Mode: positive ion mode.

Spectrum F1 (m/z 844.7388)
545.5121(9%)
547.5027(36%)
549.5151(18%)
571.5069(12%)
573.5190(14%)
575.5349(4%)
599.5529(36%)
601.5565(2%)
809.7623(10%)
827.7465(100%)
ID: Ion formula C53H98NO6+; adduct and structure open. Some main peaks are unassigned, so the spectrum may be mixed. RT 1611 s.

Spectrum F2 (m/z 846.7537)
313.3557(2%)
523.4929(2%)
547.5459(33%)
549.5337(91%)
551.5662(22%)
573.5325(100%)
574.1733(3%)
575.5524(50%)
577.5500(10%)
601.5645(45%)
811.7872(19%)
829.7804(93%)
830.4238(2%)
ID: Best ion formula, uncertain: C53H100NO6+. RT 1642 s.

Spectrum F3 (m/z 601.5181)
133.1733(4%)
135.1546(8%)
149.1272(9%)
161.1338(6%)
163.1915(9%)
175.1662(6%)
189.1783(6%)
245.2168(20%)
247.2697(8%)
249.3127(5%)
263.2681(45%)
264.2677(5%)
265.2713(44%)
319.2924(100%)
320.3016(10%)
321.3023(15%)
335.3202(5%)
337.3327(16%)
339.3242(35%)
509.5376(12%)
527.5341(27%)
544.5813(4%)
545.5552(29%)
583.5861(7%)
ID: Best ion formula, uncertain: C39H69O4+. A better scan would help confirm this. RT 1637 s.

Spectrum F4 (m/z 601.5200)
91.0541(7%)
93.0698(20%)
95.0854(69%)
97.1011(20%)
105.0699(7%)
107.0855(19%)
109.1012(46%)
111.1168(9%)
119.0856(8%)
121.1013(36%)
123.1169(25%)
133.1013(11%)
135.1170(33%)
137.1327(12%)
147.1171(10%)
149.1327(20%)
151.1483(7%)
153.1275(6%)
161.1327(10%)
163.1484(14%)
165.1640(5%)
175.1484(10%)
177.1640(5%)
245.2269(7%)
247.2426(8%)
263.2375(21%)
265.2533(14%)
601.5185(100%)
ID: C39H69O4+; most likely C39H70O5 as [M+H-H2O]+. No structure assigned. RT 1646 s.
Peaks:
91.0541 C7H7+
93.0698 C7H9+
95.0854 C7H11+
97.1011 C7H13+
105.0699 C8H9+
107.0855 C8H11+
109.1012 C8H13+
111.1168 C8H15+
119.0856 C9H11+
121.1013 C9H13+
123.1169 C9H15+
133.1013 C10H13+
135.1170 C10H15+
137.1327 C10H17+
147.1171 C11H15+
149.1327 C11H17+
151.1483 C11H19+
153.1275 C10H17O+
161.1327 C12H17+
163.1484 C12H19+
165.1640 C12H21+
175.1484 C13H19+
177.1640 C13H21+
245.2269 C18H29+
247.2426 C18H31+
263.2375 C18H31O+
265.2533 C18H33O+
601.5185 C39H69O4+ (precursor)

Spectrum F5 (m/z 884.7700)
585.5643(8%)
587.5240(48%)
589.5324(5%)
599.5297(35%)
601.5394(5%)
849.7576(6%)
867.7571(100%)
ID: Best ion formula, uncertain: C56H102NO6+. Some main peaks are unassigned, so the spectrum may be mixed. RT 1625 s.

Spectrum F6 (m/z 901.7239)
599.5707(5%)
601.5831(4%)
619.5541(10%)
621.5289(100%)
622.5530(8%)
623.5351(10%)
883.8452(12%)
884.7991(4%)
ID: Ion formula C57H98NaO6+; adduct and structure open. A better scan would help confirm this. RT 1614 s.

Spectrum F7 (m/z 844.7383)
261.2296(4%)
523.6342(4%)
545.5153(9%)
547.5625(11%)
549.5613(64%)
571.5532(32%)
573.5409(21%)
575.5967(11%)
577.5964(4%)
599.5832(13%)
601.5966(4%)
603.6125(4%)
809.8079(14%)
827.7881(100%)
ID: Best ion formula, uncertain: C53H98NO6+. RT 1620 s.

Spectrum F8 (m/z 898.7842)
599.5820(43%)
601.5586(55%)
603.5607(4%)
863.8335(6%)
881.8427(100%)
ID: Best ion formula, uncertain: C57H104NO6+. Some main peaks are unassigned, so the spectrum may be mixed. RT 1640 s.

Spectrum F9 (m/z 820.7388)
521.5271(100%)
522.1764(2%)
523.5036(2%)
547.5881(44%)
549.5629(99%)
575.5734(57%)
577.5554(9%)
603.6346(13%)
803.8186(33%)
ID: Ion formula C51H98NO6+; adduct and structure open. A better scan would help confirm this. RT 1630 s.

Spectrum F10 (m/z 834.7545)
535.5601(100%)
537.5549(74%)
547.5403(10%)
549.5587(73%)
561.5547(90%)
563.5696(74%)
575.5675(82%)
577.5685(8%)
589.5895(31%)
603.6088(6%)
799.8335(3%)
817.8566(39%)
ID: Best ion formula, uncertain: C52H100NO6+. Some main peaks are unassigned, so the spectrum may be mixed. RT 1648 s.

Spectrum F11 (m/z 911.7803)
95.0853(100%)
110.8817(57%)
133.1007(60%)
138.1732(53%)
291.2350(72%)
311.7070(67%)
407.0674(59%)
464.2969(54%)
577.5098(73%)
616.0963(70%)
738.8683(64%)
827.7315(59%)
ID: Best ion formula, uncertain: C57H103N2O6+. This ion alone may not settle the call. RT 1620 s.

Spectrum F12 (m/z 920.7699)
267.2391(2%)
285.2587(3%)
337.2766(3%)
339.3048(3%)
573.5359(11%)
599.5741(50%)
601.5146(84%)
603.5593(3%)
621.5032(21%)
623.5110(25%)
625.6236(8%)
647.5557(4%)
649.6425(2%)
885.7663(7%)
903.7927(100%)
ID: Ion formula C59H102NO6+; adduct and structure open. RT 1609 s.

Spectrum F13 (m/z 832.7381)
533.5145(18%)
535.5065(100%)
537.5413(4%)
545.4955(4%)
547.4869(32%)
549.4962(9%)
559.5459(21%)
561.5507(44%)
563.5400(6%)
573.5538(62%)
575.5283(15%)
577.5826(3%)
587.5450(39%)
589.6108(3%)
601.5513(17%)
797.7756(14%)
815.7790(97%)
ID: Best ion formula, uncertain: C52H98NO6+. RT 1622 s.

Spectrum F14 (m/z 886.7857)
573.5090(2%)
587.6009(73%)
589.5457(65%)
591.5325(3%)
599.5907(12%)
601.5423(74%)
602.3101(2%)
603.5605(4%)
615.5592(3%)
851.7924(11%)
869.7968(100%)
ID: Best ion formula, uncertain: C56H104NO6+. RT 1650 s.
Peaks:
589.5457 C38H71NO3+•
601.5423 C36H73O6+

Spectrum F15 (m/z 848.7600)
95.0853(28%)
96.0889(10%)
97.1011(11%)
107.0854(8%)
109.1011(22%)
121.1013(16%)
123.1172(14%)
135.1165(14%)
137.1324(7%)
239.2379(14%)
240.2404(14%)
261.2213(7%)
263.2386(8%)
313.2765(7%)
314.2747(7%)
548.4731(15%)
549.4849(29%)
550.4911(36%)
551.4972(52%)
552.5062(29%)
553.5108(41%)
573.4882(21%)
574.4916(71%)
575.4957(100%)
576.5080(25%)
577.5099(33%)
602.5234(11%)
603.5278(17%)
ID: Ion formula C53H100NO6+; adduct and structure open. The selected precursor is its M+2 isotope peak. RT 1644 s.

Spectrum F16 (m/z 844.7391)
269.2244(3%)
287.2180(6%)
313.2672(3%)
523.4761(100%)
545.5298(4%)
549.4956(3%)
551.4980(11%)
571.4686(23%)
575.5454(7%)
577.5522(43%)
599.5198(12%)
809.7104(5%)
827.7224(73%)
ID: Ion formula C53H98NO6+; adduct and structure open. RT 1629 s.

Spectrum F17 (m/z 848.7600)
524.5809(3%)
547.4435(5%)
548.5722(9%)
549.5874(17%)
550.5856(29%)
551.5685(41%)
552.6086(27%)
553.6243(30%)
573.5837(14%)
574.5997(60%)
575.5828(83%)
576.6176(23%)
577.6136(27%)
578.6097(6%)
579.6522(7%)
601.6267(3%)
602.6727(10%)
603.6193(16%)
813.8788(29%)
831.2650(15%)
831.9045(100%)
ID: Best ion formula, uncertain: C53H100NO6+. The selected precursor is its M+2 isotope peak. RT 1644 s.

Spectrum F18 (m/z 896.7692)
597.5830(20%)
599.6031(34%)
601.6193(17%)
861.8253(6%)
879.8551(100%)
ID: Best ion formula, uncertain: C57H102NO6+. Some main peaks are unassigned, so the spectrum may be mixed. RT 1618 s.

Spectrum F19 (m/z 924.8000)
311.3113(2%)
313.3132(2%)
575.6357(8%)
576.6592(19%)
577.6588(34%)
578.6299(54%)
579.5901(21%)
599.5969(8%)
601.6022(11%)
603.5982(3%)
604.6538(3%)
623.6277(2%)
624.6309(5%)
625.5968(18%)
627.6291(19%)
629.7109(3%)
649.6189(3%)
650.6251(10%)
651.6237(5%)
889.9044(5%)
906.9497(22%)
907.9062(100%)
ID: Best ion formula, uncertain: C59H106NO6+. RT 1644 s.

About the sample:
Source: Homo sapiens
MS platform: LTQ Velos ETD
Preparation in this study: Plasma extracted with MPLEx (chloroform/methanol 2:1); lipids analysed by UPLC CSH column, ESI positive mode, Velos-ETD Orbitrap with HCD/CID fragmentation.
Material: blood plasma
Clinical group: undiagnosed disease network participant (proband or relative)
Method: LC-MS/MS lipidomics, positive mode
Data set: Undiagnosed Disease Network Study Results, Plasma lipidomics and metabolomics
